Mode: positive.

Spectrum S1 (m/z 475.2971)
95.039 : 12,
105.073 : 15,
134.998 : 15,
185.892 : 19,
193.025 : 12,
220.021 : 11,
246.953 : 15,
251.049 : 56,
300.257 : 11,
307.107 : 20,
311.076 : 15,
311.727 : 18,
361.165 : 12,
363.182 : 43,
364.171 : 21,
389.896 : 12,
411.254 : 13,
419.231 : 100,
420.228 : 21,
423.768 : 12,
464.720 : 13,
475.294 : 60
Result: Neutral losses: C4H8 to 419.231. Best ion formula, uncertain: C28H44O4P+. A better scan would help confirm this. Some main peaks are unassigned, so the spectrum may be mixed. Retention time: 10.2 min.

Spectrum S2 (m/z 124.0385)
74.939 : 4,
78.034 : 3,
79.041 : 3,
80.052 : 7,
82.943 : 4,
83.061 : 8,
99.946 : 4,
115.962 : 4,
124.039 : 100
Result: Neutral losses: CH2O2 to 78.034. Best ion formula, uncertain: C6H6NO2+. Retention time: 10.3 min.

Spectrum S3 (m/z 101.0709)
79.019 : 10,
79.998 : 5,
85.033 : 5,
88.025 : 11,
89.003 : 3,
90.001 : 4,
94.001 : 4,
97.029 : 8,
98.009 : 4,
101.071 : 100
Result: Best ion formula, uncertain: C4H9N2O+. A better scan would help confirm this. Retention time: 10.1 min.

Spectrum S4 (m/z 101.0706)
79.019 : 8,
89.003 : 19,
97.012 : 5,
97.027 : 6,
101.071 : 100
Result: Best ion formula, uncertain: C4H9N2O+. A better scan would help confirm this. Retention time: 10.7 min.

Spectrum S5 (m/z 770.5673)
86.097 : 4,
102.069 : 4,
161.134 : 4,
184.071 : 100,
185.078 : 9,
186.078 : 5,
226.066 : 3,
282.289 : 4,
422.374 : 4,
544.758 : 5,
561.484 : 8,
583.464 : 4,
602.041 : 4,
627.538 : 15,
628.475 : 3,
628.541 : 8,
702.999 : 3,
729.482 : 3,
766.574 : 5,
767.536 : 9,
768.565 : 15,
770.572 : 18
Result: Fragments: 627.538 C41H71O4+, 184.071 C5H15NO4P+. Best ion formula, uncertain: C43H81NO8P+. Retention time: 9.9 min.

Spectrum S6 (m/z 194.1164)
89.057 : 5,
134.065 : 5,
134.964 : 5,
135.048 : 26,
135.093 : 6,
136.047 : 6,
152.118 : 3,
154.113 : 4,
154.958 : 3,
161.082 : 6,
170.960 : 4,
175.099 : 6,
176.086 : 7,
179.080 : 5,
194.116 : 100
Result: Ion formula C11H16NO2+; adduct and structure open. A better scan would help confirm this. Retention time: 10.4 min.

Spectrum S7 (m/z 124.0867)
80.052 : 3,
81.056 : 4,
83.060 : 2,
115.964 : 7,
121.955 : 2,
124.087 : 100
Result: Best ion formula, uncertain: C6H10N3+. Retention time: 10.9 min.

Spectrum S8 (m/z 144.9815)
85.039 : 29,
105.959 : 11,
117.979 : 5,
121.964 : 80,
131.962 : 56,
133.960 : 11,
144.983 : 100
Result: Best ion formula, uncertain: C2H7ClO3P+. A better scan would help confirm this. Some main peaks are unassigned, so the spectrum may be mixed. Retention time: 10.3 min.

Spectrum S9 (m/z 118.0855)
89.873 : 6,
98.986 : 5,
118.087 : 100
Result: Best ion formula, uncertain: C5H12NO2+. A better scan would help confirm this. Retention time: 10.1 min.

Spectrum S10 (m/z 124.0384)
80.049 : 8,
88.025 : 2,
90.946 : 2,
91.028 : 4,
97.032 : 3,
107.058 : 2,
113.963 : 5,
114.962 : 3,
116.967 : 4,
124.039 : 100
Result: Neutral losses: CO2 to 80.049. Ion formula C6H6NO2+; adduct and structure open. A better scan would help confirm this. Retention time: 9.8 min.

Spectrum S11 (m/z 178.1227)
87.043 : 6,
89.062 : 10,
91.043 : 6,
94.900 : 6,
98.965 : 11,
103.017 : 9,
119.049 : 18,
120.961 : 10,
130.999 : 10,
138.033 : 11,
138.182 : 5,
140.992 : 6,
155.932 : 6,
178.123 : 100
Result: Neutral losses: C3H9N to 119.049. Ion formula C11H16NO+; adduct and structure open. A better scan would help confirm this. Retention time: 9.7 min.

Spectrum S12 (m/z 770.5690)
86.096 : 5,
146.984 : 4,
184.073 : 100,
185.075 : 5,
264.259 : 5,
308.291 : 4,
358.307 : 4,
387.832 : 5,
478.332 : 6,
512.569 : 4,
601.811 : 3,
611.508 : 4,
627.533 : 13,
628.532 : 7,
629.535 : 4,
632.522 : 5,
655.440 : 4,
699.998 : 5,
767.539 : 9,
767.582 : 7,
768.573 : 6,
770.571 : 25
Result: Likely formula C43H80NO8P ([M+H]+, ion C43H81NO8P+). Likely class: Glycerophospholipids. Retention time: 10.4 min.

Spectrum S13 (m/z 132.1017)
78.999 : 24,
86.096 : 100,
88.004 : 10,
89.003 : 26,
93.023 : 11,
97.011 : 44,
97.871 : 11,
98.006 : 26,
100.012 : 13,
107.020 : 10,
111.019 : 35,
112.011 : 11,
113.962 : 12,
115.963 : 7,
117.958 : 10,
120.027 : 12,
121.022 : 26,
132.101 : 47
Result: Neutral losses: CH2O2 to 86.096. Likely formula C6H13NO2 ([M+H]+, ion C6H14NO2+). Some main peaks are unassigned, so the spectrum may be mixed. Retention time: 9.7 min.

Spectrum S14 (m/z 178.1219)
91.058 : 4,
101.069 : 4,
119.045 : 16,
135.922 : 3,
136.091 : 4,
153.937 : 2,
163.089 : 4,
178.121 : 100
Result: Best ion formula, uncertain: C11H16NO+. Retention time: 10.9 min.

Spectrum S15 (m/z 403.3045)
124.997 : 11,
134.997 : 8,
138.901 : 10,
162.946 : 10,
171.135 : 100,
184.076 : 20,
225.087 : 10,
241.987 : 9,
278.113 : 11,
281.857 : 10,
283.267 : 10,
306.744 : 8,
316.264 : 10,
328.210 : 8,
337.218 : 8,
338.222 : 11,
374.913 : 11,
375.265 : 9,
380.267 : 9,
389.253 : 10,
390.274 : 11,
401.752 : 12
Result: Best ion formula, uncertain: C22H43O6+. A better scan would help confirm this. Some main peaks are unassigned, so the spectrum may be mixed. Retention time: 10.0 min.

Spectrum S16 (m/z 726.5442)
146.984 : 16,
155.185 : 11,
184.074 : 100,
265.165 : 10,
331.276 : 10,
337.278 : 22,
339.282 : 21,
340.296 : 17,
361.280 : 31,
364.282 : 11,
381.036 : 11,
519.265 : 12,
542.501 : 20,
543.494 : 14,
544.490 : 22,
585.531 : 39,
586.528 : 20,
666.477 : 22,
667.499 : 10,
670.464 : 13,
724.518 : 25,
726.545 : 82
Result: Best ion formula, uncertain: C41H77NO7P+. Retention time: 10.2 min.

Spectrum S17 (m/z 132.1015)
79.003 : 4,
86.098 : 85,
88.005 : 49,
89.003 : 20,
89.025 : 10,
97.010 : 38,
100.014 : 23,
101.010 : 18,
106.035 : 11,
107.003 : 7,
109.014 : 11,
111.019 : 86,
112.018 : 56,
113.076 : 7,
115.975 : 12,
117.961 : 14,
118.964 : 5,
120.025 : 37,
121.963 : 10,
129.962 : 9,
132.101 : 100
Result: Ion formula C6H14NO2+; adduct and structure open. Some main peaks are unassigned, so the spectrum may be mixed. Retention time: 10.3 min.

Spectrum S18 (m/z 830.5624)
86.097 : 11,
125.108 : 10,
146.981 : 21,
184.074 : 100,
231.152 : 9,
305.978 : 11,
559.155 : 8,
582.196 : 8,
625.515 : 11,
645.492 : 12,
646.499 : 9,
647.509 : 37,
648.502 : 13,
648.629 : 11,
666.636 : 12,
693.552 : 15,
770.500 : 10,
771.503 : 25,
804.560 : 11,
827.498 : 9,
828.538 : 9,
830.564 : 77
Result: Best ion formula, uncertain: C46H82NNaO8P+. A better scan would help confirm this. Retention time: 10.5 min.

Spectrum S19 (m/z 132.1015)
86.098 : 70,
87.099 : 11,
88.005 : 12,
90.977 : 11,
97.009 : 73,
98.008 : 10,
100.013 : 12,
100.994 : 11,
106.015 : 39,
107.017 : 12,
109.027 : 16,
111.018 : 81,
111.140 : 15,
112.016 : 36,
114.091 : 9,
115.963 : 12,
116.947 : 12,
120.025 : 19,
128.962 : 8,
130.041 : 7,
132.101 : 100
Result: Neutral losses: H2O to 114.091. Main product ions: 114.091 C6H12NO+, 86.098 C5H12N+. Ion formula C6H14NO2+; adduct and structure open. Some main peaks are unassigned, so the spectrum may be mixed. Retention time: 10.8 min.

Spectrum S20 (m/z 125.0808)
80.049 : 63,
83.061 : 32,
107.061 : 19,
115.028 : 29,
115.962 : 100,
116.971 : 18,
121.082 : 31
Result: Reads as inorganic or metal-containing ion. A better scan would help confirm this. Retention time: 10.2 min.

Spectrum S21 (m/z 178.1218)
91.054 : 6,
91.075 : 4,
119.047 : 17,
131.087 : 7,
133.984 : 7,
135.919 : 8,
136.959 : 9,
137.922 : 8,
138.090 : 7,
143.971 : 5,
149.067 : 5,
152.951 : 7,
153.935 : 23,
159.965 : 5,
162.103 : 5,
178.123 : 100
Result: Neutral losses: C3H9N to 119.047. Ion formula C11H16NO+; adduct and structure open. A better scan would help confirm this. Retention time: 10.4 min.

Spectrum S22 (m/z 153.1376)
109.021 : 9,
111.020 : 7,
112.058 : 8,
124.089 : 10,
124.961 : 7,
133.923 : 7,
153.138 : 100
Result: Ion formula C9H17N2+; adduct and structure open. A better scan would help confirm this. Retention time: 10.7 min.

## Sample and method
Instrument: maXis
Run type: blank
Title: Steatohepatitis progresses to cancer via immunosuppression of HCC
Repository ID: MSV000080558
